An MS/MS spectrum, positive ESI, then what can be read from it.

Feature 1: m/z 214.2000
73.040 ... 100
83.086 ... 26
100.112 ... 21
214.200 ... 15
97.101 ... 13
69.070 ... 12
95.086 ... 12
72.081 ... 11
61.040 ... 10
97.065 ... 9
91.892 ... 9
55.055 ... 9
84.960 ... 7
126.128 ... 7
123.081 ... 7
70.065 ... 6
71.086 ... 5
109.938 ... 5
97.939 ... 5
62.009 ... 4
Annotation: Tentative composition C12H25N2O+. The selected precursor is its M+1 isotope peak. Confidence 0.62. Retention time: 221 s.

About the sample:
MS platform: Q Exactive
Study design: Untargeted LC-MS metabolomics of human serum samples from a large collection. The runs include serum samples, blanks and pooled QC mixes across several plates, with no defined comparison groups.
Run type: blank
Study: U19 T1000 Serum Untargeted Metabolomics
Accession: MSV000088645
